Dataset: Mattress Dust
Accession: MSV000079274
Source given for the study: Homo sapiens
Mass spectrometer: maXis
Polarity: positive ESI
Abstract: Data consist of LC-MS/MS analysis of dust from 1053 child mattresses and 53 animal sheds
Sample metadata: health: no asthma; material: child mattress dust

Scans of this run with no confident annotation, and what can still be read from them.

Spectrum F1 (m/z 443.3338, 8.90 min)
325.3096 35 C21H41O2+
326.3119 11
443.3338 100 precursor
Assignment: C23H48NaO6+; most likely C23H48O6 as [M+Na]+. No structure assigned. Another ion of the same compound would help confirm this.

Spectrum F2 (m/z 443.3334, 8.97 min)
311.2940 47 C20H39O2+
312.2975 14
313.2969 3
325.3101 25 C21H41O2+
326.3122 10
443.3339 100 precursor
Assignment: C23H48NaO6+; most likely C23H48O6 as [M+Na]+. No structure assigned. Likely class: Organooxygen compounds. Another ion of the same compound would help confirm this.

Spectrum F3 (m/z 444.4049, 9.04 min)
311.2946 100 C20H39O2+
312.2975 20
313.3005 2
444.4045 7 precursor
Assignment: Best ion formula, uncertain: C26H54NO4+.
Chance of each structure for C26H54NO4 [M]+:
- CCCCCCCCCCCCCCCCCC(=O)OCC[N+](C)(C)CCOCCO (in silico): 11%
- other: 89%

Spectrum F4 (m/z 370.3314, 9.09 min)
106.0860 100 C4H12NO2+
121.1036 9
283.2650 5 C18H35O2+ (loss of C4H9NO)
309.2782 69 C20H37O2+ (loss of C2H7NO)
310.2845 19
311.2921 8 C20H39O2+ (loss of C2H5NO)
324.3583 6
352.3189 24 C22H42NO2+ (loss of H2O)
354.3733 6
370.3303 7 precursor
Assignment: Likely the lipid FA 18:1 amide of diethanolamine (C22H43NO3, [M+H]+).

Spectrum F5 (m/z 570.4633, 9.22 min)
133.0851 48 C6H13O3+
134.0880 12
177.1120 30 C8H17O4+
183.2100 12 C13H27+
199.1315 19 C11H19O3+
215.1278 89 C11H19O4+
227.2378 11 C15H31O+
271.2616 11 C17H35O2+
297.2787 11 C19H37O2+
311.2936 100 C20H39O2+
312.2972 23
368.3506 12
371.2235 13 C16H35O9+
553.4292 13 C29H61O9+ (loss of NH3)
Assignment: C29H64NO9+; most likely C29H60O9 as [M+NH4]+. No structure assigned. A better scan would help confirm this.
Chance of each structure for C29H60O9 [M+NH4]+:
- CCCCCCCCCCCCCOCCOCCOCCOCCOCCOCCOCCOCCO: 23%
- CC(C)CCCCCCCCCCOCCOCCOCCOCCOCCOCCOCCOCCO: 8%
- other: 69%

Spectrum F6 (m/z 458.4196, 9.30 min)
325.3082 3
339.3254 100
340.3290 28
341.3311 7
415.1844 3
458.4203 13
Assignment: Formula candidates: C27H56NO4+ (score 0.49, explains 67%).

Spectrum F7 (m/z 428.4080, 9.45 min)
142.9380 9
309.2764 4
310.3086 3
311.2950 7 C20H39O2+
339.3262 100 C22H43O2+ (loss of C4H11NO)
340.3282 26
341.3323 7
347.2535 4
428.4067 14 precursor
Assignment: C26H54NO3+; most likely C26H54NO3 as [M]+. No structure assigned.
Chance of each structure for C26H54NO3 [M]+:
- CCCCCCCCCCCCCCCCCCCC(=O)OCC[N+](C)(C)CCO (in silico): 17%
- other: 83%

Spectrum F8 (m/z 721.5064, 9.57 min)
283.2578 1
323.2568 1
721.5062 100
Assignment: C36H74NaO12+; most likely C36H74O12 as [M+Na]+. No structure assigned. Another ion of the same compound would help confirm this.

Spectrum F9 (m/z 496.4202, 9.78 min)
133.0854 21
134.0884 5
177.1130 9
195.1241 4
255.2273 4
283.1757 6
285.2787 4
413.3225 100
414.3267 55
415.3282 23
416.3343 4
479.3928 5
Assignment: Composition C26H58NO7+; not identified further. Some main peaks are unassigned, so the spectrum may be mixed.

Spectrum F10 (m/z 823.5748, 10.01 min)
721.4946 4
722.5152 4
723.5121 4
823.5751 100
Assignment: Best ion formula, uncertain: C41H84NaO14+. Another ion of the same compound would help confirm this.

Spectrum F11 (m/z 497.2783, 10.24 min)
283.2621 3
381.3698 3
385.1524 3 C20H27NaO4P+
441.2155 27 C24H35NaO4P+ (loss of C4H8)
442.2172 10
457.3260 9
497.2772 100 precursor
Assignment: Tentatively bis(2,4-ditert-butylphenyl) hydrogen phosphate, CC(C)(C)c1ccc(OP(=O)(O)Oc2ccc(C(C)(C)C)cc2C(C)(C)C)c(C(C)(C)C)c1 (C28H43O4P, [M+Na]+). Another ion of the same compound would help confirm this.

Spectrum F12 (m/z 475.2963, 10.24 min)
251.0464 100
252.0498 11
253.0504 5
307.1090 97 C16H20O4P+
308.1131 20
309.1170 4
363.1718 81 C20H28O4P+
364.1751 22
365.1806 4
419.2330 8 C24H36O4P+ (loss of C4H8)
472.3678 44
473.3705 17
Assignment: Tentatively bis(2,4-ditert-butylphenyl) hydrogen phosphate, CC(C)(C)c1ccc(OP(=O)(O)Oc2ccc(C(C)(C)C)cc2C(C)(C)C)c(C(C)(C)C)c1 (C28H43O4P, [M+H]+). Likely class: Organic phosphoric acids and derivatives.
Chance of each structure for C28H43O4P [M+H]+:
- bis(2,4-ditert-butylphenyl) hydrogen phosphate, CC(C)(C)c1ccc(OP(=O)(O)Oc2ccc(C(C)(C)C)cc2C(C)(C)C)c(C(C)(C)C)c1: 56%
- other: 44%

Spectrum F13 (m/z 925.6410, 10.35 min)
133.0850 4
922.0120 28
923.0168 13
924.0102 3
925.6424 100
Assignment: Best ion formula, uncertain: C46H94NaO16+. Another ion of the same compound would help confirm this.

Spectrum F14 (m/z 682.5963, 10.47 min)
133.0863 5
144.0744 6
166.0895 5
245.2269 5 C18H29+
263.2347 11 C18H31O+
281.2488 4 C18H33O2+
283.2625 100 C18H35O2+
284.2668 20
307.2613 18 C20H35O2+
309.2776 5 C20H37O2+
325.2691 9
679.5816 6
680.5724 10
682.5964 44 precursor
Assignment: Best ion formula, uncertain: C41H80NO6+.

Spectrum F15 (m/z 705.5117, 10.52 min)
184.0728 1
283.2615 1 C18H35O2+
307.2628 2
309.2781 6
310.2810 1
311.2897 1
321.2451 1 C20H33O3+
323.2564 1
325.2793 1
705.5122 100 precursor
Assignment: C36H74NaO11+; most likely C36H74O11 as [M+Na]+. No structure assigned. Another ion of the same compound would help confirm this.
